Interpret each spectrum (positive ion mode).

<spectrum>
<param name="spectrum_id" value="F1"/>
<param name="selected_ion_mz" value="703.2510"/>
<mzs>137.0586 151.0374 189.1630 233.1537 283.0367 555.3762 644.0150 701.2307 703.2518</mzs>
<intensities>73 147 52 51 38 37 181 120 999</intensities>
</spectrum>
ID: Best ion formula, uncertain: C40H40NaO10+. This scan alone may not settle the call. Retention 225 s.

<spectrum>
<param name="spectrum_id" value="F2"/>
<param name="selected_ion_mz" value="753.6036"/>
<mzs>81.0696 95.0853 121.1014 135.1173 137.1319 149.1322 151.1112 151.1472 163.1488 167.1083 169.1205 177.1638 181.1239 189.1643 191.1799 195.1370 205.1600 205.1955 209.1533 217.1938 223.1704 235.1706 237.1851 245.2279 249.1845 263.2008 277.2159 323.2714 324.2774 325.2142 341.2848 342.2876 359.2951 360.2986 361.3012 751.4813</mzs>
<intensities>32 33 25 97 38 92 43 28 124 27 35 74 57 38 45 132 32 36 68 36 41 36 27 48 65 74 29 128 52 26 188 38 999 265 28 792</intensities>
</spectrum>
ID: The ion is C48H81O6+. Retention 318 s.

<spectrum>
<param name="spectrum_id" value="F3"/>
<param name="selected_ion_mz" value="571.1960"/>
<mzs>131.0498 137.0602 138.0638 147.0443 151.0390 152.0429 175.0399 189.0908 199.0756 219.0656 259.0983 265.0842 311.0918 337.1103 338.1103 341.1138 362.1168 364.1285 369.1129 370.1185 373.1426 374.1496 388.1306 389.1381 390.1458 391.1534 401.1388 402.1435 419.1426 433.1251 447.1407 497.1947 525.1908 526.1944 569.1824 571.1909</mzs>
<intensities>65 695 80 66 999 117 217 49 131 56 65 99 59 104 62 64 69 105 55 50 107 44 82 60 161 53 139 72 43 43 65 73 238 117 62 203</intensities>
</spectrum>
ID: Mass differences fit CH2O2 to 525.1908. By mass alone: 137.0602 C8H9O2+. Retention 230 s.

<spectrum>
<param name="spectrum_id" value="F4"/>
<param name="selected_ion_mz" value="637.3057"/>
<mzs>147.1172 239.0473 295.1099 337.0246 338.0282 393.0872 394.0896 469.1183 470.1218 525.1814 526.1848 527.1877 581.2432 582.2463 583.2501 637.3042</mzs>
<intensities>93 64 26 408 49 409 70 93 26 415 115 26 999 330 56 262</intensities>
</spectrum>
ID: Best ion formula, uncertain: C33H51O8P2+. Confidence 0.58. Retention 410 s.
Annotated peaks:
  m/z 147.1172 C11H15+
  m/z 239.0473 C11H12O4P+
  m/z 337.0246 C11H15O8P2+
  m/z 393.0872 C15H23O8P2+
  m/z 469.1183 C21H27O8P2+
  m/z 525.1814 C25H35O8P2+
  m/z 581.2432 C29H43O8P2+ (C4H8 lost)
  m/z 637.3042 C33H51O8P2+ precursor
Ranked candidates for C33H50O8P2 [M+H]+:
  CC(C)(C)c1ccc(OP2(=O)OCC3(CO2)COP(=O)(Oc2ccc(C(C)(C)C)cc2C(C)(C)C)OC3)c(C(C)(C)C)c1 (47%)
  not listed (53%)

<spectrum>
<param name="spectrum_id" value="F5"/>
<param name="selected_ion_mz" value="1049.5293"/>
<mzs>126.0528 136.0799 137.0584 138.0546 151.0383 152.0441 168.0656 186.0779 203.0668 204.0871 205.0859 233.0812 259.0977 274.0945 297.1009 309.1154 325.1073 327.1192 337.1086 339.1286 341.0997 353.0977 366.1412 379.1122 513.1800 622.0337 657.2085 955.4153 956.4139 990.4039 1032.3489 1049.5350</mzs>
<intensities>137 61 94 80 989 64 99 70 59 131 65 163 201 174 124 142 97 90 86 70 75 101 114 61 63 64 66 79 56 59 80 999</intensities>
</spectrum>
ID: C52H82NaO20+; most likely C52H82O20 as [M+Na]+. No structure assigned. This ion alone may not settle the call. Confidence 0.89. Retention 225 s.
Annotated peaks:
  m/z 137.0584 C6H10NaO2+
  m/z 151.0383 C8H7O3+
  m/z 205.0859 C12H13O3+
  m/z 233.0812 C13H13O4+
  m/z 259.0977 C15H15O4+
  m/z 309.1154 C10H22NaO9+
  m/z 325.1073 C19H17O5+
  m/z 337.1086 C20H17O5+
  m/z 339.1286 C13H23O10+
  m/z 341.0997 C17H18NaO6+
  m/z 366.1412 C29H18+•
  m/z 379.1122 C29H15O+
  m/z 513.1800 C18H34NaO15+
  m/z 1049.5350 C52H82NaO20+ precursor

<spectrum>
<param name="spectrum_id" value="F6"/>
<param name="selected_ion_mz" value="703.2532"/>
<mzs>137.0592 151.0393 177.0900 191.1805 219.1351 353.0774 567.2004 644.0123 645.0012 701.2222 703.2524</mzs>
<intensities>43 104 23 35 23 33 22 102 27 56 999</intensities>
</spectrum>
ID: Best ion formula, uncertain: C40H40NaO10+. This scan alone may not settle the call. Retention 224 s.

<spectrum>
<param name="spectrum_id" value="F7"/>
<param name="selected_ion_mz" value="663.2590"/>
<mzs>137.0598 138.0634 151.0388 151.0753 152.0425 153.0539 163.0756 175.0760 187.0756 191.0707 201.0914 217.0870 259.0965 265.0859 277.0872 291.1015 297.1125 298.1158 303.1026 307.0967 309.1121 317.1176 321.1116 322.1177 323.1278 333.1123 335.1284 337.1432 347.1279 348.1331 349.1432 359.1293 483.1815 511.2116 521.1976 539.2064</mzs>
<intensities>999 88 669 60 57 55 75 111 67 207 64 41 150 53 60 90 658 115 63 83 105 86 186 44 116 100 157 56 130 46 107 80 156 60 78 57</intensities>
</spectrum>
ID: Best ion formula, uncertain: C40H39O9+. Confidence 0.59. Retention 215 s.
Annotated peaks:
  m/z 137.0598 C8H9O2+
  m/z 151.0388 C8H7O3+
  m/z 151.0753 C9H11O2+
  m/z 153.0539 C8H9O3+
  m/z 163.0756 C10H11O2+
  m/z 175.0760 C11H11O2+
  m/z 187.0756 C12H11O2+
  m/z 191.0707 C11H11O3+
  m/z 201.0914 C13H13O2+
  m/z 217.0870 C13H13O3+
  m/z 259.0965 C15H15O4+
  m/z 265.0859 C17H13O3+
  m/z 277.0872 C18H13O3+
  m/z 291.1015 C19H15O3+
  m/z 297.1125 C18H17O4+
  m/z 303.1026 C20H15O3+
  m/z 307.0967 C19H15O4+
  m/z 309.1121 C19H17O4+
  m/z 317.1176 C21H17O3+
  m/z 321.1116 C20H17O4+
  m/z 323.1278 C20H19O4+
  m/z 333.1123 C21H17O4+
  m/z 335.1284 C21H19O4+
  m/z 337.1432 C21H21O4+
  m/z 347.1279 C22H19O4+
  m/z 349.1432 C22H21O4+
  m/z 359.1293 C23H19O4+
  m/z 483.1815 C30H27O6+
  m/z 511.2116 C32H31O6+
  m/z 521.1976 C33H29O6+
  m/z 539.2064 C33H31O7+

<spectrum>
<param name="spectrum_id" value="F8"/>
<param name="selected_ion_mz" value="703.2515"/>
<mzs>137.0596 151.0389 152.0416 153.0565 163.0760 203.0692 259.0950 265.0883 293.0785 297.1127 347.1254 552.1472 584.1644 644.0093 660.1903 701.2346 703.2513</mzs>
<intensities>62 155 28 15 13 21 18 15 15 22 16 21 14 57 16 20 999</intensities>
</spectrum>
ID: Tentatively Ramonanin B, (rel)-, C=C1C(c2ccc(O)c(OC)c2)OC(c2ccc(O)c(OC)c2)C12CCC1=C(C2)C(c2ccc(O)c(OC)c2)OC1c1ccc(O)c(OC)c1 (C40H40O10, [M+Na]+). Confidence 0.53. Retention 228 s.
Annotated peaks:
  m/z 137.0596 C8H9O2+
  m/z 151.0389 C8H7O3+
  m/z 163.0760 C10H11O2+
  m/z 259.0950 C13H16NaO4+
  m/z 293.0785 C16H14NaO4+
  m/z 297.1127 C18H17O4+
  m/z 347.1254 C20H20NaO4+
  m/z 703.2513 C40H40NaO10+ precursor
Ranked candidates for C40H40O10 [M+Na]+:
  Ramonanin B, (rel)-, C=C1C(c2ccc(O)c(OC)c2)OC(c2ccc(O)c(OC)c2)C12CCC1=C(C2)C(c2ccc(O)c(OC)c2)OC1c1ccc(O)c(OC)c1 (53%)
  not listed (47%)

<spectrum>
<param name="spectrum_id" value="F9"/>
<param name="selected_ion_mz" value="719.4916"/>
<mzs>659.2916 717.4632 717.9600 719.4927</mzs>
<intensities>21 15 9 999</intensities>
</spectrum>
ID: Best ion formula, uncertain: C36H72NaO12+. This ion alone may not settle the call. Retention 411 s.

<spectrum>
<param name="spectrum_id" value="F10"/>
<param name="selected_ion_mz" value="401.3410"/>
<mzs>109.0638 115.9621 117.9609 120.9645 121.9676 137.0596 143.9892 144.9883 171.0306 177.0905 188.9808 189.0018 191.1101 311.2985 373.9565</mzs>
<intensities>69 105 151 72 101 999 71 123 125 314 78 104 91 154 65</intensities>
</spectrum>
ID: Best ion formula, uncertain: C27H45O2+. Confidence 0.51. Retention 415 s.
Annotated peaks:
  m/z 137.0596 C8H9O2+
  m/z 177.0905 C11H13O2+
Ranked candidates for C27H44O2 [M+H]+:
  2,8-dimethyl-2-(4,8,12-trimethyltridecyl)chromen-6-ol, Cc1cc(O)cc2c1OC(C)(CCCC(C)CCCC(C)CCCC(C)C)C=C2 (30%)
  C=C(CCCC(C)CCCC(C)CCCC(C)C)CCC1=CC(=O)C=C(C)C1=O (4%)
  not listed (66%)

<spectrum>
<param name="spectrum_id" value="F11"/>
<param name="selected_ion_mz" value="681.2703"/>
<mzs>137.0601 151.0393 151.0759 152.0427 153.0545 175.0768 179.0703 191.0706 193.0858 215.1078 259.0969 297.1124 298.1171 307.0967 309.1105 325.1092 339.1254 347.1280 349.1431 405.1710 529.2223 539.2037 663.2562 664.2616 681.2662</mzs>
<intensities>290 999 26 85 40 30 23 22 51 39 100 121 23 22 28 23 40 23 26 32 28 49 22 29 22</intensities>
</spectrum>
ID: Tentatively Ramonanin B, (rel)-, C=C1C(c2ccc(O)c(OC)c2)OC(c2ccc(O)c(OC)c2)C12CCC1=C(C2)C(c2ccc(O)c(OC)c2)OC1c1ccc(O)c(OC)c1 (C40H40O10, [M+H]+). Confidence 0.69. Retention 227 s.
Annotated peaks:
  m/z 137.0601 C8H9O2+
  m/z 151.0393 C8H7O3+
  m/z 153.0545 C8H9O3+
  m/z 193.0858 C11H13O3+
  m/z 259.0969 C15H15O4+
  m/z 297.1124 C18H17O4+
  m/z 681.2662 C40H41O10+ precursor
Ranked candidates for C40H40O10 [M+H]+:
  Ramonanin B, (rel)-, C=C1C(c2ccc(O)c(OC)c2)OC(c2ccc(O)c(OC)c2)C12CCC1=C(C2)C(c2ccc(O)c(OC)c2)OC1c1ccc(O)c(OC)c1 (69%)
  not listed (31%)

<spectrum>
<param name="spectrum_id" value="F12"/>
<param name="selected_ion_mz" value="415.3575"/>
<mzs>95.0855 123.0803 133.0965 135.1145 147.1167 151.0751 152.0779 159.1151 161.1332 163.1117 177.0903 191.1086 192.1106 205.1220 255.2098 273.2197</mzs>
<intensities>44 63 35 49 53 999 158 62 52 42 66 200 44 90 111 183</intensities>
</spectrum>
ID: Formula candidates: C28H47O2+ (47% of fragment height). If C28H47O2+: fragment formulas: 205.1220 C13H17O2+, 177.0903 C11H13O2+, 163.1117 C11H15O+, 161.1332 C12H17+, 151.0751 C9H11O2+, 147.1167 C11H15+, 123.0803 C8H11O+, 95.0855 C7H11+. Retention 435 s.

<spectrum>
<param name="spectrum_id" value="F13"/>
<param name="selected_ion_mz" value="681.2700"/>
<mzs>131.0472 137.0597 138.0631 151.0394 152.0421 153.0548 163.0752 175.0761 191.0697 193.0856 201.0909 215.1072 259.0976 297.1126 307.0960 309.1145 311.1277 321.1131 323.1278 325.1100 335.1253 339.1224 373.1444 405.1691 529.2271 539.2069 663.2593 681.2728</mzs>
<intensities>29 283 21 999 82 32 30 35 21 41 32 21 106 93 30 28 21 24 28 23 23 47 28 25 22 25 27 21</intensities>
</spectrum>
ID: Tentatively Ramonanin B, (rel)-, C=C1C(c2ccc(O)c(OC)c2)OC(c2ccc(O)c(OC)c2)C12CCC1=C(C2)C(c2ccc(O)c(OC)c2)OC1c1ccc(O)c(OC)c1 (C40H40O10, [M+H]+). Confidence 0.68. Retention 228 s.
Annotated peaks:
  m/z 137.0597 C8H9O2+
  m/z 151.0394 C8H7O3+
  m/z 193.0856 C11H13O3+
  m/z 259.0976 C15H15O4+
  m/z 297.1126 C18H17O4+
  m/z 339.1224 C20H19O5+
  m/z 681.2728 C40H41O10+ precursor
Ranked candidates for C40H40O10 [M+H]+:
  Ramonanin B, (rel)-, C=C1C(c2ccc(O)c(OC)c2)OC(c2ccc(O)c(OC)c2)C12CCC1=C(C2)C(c2ccc(O)c(OC)c2)OC1c1ccc(O)c(OC)c1 (68%)
  not listed (32%)

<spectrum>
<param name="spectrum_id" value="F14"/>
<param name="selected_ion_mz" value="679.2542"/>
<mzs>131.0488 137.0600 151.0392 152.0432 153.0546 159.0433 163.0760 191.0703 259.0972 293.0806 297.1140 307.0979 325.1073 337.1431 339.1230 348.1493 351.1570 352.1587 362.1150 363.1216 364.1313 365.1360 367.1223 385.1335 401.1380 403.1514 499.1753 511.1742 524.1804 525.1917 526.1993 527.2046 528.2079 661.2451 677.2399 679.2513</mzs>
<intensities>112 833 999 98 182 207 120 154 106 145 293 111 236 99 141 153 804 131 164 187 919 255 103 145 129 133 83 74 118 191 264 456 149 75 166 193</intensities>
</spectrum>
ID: By mass alone: 153.0546 C8H9O3+, 137.0600 C8H9O2+. Retention 249 s.

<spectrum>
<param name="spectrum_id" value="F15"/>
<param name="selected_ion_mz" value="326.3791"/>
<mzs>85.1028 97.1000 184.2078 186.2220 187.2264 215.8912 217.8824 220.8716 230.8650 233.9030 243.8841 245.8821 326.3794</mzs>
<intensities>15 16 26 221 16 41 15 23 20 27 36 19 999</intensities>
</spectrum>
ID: [M]+ of C22H48N; a weak lead is Didecyl-dimethylammonium, CCCCCCCCCC[N+](C)(C)CCCCCCCCCC or something close to it. Class: Organonitrogen compounds. Confidence 0.58. Retention 370 s.
Annotated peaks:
  m/z 186.2220 C12H28N+
  m/z 326.3794 C22H48N+ precursor
Ranked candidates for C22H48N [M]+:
  Didecyl-dimethylammonium, CCCCCCCCCC[N+](C)(C)CCCCCCCCCC (34%)
  not listed (66%)

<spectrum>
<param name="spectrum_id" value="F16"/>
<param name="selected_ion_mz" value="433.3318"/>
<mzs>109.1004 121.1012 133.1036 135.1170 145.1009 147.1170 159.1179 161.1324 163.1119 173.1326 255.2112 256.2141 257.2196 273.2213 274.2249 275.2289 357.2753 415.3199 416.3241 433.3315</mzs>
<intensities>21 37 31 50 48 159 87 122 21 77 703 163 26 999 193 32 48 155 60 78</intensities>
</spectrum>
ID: [M+H]+ of C27H44O4; a weak lead is Barbourgenin, CC1C2C(CC3C4CCC5CC(O)CCC5(C)C4CCC32C)OC12CCC(CO)CO2 or something close to it. Confidence 0.50. Retention 318 s.
Annotated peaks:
  m/z 135.1170 C10H15+
  m/z 145.1009 C11H13+
  m/z 147.1170 C11H15+
  m/z 159.1179 C12H15+
  m/z 161.1324 C12H17+
  m/z 173.1326 C13H17+
  m/z 255.2112 C19H27+
  m/z 273.2213 C19H29O+
  m/z 415.3199 C27H43O3+ (H2O lost)
  m/z 433.3315 C27H45O4+ precursor
